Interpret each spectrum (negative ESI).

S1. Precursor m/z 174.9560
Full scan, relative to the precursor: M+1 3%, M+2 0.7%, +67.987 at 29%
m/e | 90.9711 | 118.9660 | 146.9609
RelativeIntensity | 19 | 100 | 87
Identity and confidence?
Probably not a sample metabolite as such: calcium adduct ion, CaC3H3O6-. Confidence 0.89. tR 7.9 min. Energy setting: 35.

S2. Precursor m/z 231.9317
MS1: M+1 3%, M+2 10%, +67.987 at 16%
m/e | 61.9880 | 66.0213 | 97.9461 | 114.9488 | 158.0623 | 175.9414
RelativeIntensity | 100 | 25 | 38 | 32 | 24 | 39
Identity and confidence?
Likely inorganic or metal-containing ion. This scan alone may not settle the call. Confidence 0.78. tR 7.9 min. Energy setting: 35.

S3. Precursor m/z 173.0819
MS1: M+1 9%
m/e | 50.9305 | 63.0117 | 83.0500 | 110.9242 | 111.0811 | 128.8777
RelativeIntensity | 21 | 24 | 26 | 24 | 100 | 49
ion | - | - | C5H7O- (C3H6O3 lost) | - | C7H11O- (CH2O3 lost) | -
What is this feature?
Likely Suberic acid, O=C(O)CCCCCCC(=O)O (C8H14O4, [M-H]-). Likely class: Fatty Acyls. Confidence 0.73. tR 7.9 min. Energy setting: 35.
Chance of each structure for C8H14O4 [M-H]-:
- Suberic acid, O=C(O)CCCCCCC(=O)O 73%
- other 27%

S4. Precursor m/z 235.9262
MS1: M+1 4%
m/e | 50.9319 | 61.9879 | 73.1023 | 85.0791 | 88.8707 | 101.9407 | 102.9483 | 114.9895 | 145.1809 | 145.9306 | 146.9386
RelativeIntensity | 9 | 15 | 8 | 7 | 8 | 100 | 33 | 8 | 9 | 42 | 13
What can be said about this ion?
Likely inorganic or metal-containing ion. Confidence 0.80. tR 7.9 min. Energy setting: 35.

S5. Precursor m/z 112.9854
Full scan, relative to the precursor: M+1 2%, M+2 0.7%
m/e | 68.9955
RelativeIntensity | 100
ion | CF3- (CO2 lost)
Which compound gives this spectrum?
Tentative composition C2F3O2-. May be an in-source fragment. Confidence 0.51. tR 7.9 min. Energy setting: 35.

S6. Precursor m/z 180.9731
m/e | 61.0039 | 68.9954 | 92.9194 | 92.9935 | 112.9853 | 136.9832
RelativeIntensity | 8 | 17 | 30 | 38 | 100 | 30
ion | - | CF3- | - | - | C2F3O2- (CHNaO2 lost) | C2HF3NaO2- (CO2 lost)
Annotation?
Likely Trifluoroacetic acid, O=C(O)C(F)(F)F (C2HF3O2, [M-H+HCOONa]-). Likely class: Carboxylic acids and derivatives. Another ion of the same compound would help confirm this. Confidence 0.76. The spectrum may be mixed. tR 8.0 min. Energy setting: 35.

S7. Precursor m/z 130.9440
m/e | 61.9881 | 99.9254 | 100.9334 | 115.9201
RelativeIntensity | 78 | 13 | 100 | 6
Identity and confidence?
Likely inorganic or metal-containing ion. Confidence 0.80. tR 7.9 min. Energy setting: 35.

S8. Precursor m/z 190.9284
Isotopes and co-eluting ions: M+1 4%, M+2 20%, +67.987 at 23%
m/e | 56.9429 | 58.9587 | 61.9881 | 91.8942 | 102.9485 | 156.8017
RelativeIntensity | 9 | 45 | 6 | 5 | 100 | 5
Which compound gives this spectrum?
Likely inorganic or metal-containing ion. Confidence 0.80. tR 8.0 min. Energy setting: 35.

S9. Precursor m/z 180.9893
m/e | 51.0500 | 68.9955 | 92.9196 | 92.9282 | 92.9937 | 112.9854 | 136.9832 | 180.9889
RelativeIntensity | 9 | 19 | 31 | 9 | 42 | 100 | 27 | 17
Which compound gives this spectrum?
Likely inorganic or metal-containing ion. Confidence 0.80. The spectrum may be mixed. tR 7.9 min. Energy setting: 35.

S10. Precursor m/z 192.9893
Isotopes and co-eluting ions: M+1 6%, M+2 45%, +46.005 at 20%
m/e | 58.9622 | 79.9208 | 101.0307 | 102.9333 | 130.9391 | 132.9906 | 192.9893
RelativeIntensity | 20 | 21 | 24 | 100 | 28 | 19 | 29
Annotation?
Likely inorganic or metal-containing ion. Confidence 0.80. tR 7.9 min. Energy setting: 35.

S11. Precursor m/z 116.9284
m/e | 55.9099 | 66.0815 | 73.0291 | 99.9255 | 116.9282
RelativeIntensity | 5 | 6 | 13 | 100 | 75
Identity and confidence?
Likely inorganic or metal-containing ion. Confidence 0.65. tR 7.9 min. Energy setting: 35.

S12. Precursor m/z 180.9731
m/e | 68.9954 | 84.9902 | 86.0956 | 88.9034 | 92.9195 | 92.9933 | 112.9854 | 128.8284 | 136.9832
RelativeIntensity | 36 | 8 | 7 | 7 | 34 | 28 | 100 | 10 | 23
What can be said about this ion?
Likely inorganic or metal-containing ion. Confidence 0.80. The spectrum may be mixed. tR 7.9 min. Energy setting: 35.

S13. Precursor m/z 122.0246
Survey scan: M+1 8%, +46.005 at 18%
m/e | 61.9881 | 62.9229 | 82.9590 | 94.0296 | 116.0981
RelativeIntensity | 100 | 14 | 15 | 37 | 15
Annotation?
Tentative composition C6H4NO2-. This scan alone may not settle the call. Much of the strong signal is not assigned to this ion. tR 7.9 min. Energy setting: 35.

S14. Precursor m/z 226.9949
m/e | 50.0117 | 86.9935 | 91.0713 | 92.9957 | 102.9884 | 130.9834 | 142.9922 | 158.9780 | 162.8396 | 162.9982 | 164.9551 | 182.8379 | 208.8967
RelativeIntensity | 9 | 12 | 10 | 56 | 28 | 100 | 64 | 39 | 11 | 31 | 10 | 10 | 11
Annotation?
Tentative composition C5H2F7O2-. The call may need more than this one scan. Much of the strong signal is not assigned to this ion. The spectrum may be mixed. tR 7.9 min. Energy setting: 35.

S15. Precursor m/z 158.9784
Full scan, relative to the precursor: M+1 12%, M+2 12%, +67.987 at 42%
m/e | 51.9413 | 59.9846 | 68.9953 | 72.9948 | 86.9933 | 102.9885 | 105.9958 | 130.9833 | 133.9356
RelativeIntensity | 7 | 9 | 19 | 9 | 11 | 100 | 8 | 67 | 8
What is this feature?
Probably not a sample metabolite as such: magnesium adduct ion, MgC3H3O6-. Confidence 0.86. tR 7.9 min. Energy setting: 35.

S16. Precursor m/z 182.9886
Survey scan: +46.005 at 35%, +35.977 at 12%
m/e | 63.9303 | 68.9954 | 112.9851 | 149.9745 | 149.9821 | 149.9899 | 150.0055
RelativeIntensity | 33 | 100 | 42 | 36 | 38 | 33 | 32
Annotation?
Likely 1,1,1,3,3,3-hexafluoropropane-2,2-diol, OC(O)(C(F)(F)F)C(F)(F)F (C3H2F6O2, [M-H]-). tR 8.0 min. Energy setting: 35.

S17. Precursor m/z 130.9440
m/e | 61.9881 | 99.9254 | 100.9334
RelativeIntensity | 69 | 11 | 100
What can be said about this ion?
Likely inorganic or metal-containing ion. Confidence 0.80. tR 7.9 min. Energy setting: 35.

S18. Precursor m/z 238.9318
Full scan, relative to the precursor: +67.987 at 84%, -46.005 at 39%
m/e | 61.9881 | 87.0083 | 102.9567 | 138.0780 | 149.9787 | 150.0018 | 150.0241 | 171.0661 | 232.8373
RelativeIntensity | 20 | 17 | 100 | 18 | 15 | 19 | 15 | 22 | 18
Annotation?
Likely inorganic or metal-containing ion. This scan alone may not settle the call. Confidence 0.78. tR 7.9 min. Energy setting: 35.

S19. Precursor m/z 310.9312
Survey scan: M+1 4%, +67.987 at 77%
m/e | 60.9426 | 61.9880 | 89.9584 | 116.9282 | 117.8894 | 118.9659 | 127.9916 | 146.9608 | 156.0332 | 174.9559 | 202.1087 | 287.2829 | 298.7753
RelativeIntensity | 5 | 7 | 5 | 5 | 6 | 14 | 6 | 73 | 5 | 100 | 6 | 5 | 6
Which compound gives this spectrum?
Likely inorganic or metal-containing ion. Confidence 0.80. tR 7.9 min. Energy setting: 35.

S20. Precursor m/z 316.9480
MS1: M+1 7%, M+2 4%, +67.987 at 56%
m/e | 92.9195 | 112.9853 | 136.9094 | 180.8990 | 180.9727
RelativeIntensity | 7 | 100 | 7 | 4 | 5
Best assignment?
Likely inorganic or metal-containing ion. Confidence 0.80. tR 7.9 min. Energy setting: 35.

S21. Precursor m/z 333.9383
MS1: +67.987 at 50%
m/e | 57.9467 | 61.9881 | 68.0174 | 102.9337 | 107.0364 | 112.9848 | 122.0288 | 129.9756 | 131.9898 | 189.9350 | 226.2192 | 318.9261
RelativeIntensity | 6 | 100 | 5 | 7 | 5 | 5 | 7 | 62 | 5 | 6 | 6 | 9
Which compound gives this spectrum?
Probably not a sample metabolite as such: salt cluster ion, C4H4NO11Na4-. Confidence 0.94. tR 7.9 min. Energy setting: 35.

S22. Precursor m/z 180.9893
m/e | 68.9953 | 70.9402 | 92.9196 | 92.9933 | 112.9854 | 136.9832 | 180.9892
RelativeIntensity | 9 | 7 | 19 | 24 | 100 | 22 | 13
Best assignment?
Likely inorganic or metal-containing ion. Confidence 0.80. The spectrum may be mixed. tR 7.9 min. Energy setting: 35.

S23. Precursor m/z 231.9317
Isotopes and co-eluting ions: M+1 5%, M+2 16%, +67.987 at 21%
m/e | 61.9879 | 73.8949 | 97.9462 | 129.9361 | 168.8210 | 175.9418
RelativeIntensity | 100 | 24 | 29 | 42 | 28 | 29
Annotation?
Likely inorganic or metal-containing ion. Confidence 0.80. tR 8.0 min. Energy setting: 35.

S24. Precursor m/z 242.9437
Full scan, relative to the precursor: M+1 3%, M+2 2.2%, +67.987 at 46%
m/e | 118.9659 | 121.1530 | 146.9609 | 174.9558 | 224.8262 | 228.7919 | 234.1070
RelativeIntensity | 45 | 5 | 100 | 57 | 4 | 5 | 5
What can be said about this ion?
Likely inorganic or metal-containing ion. This scan alone may not settle the call. Confidence 0.78. tR 7.9 min. Energy setting: 35.

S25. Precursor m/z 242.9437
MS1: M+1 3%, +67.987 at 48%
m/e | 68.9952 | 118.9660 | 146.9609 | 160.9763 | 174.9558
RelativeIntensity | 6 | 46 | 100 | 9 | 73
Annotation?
Likely inorganic or metal-containing ion. This scan alone may not settle the call. Confidence 0.78. tR 7.9 min. Energy setting: 35.

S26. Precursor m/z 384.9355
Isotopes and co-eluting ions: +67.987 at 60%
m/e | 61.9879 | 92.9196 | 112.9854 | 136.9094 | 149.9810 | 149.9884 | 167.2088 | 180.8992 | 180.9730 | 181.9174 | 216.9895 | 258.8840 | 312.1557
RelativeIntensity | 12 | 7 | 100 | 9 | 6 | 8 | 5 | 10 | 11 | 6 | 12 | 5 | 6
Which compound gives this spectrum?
Probably not a sample metabolite as such: salt cluster ion, C6O6F9Na2-. Confidence 0.94. tR 7.9 min. Energy setting: 35.

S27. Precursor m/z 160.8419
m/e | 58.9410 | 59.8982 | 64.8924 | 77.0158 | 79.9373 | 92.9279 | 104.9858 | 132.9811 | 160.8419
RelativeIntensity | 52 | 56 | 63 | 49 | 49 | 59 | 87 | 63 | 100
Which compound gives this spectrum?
Likely inorganic or metal-containing ion. This scan alone may not settle the call. Confidence 0.78. tR 8.0 min. Energy setting: 35.

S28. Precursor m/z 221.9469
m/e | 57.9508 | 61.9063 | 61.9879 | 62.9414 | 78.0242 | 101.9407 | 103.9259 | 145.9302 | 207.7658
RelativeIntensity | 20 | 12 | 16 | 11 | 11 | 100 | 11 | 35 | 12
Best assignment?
Likely inorganic or metal-containing ion. This scan alone may not settle the call. Confidence 0.78. tR 7.9 min. Energy setting: 35.

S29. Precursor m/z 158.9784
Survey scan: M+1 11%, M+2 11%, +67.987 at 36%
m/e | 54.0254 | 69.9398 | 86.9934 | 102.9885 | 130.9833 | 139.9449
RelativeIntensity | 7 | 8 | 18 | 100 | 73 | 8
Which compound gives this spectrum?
Probably not a sample metabolite as such: magnesium adduct ion, MgC3H3O6-. Confidence 0.86. tR 7.9 min. Energy setting: 35.

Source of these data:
Sample origin: Vibrio cholerae
Instrument: Thermo Fusion Orbitrap
Study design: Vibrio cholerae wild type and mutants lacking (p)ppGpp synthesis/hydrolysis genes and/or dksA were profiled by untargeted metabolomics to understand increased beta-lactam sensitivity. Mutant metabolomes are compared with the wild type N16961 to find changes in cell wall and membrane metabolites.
Method: rp neg
Material: bacterial cells
Strain: N16961 background
Title: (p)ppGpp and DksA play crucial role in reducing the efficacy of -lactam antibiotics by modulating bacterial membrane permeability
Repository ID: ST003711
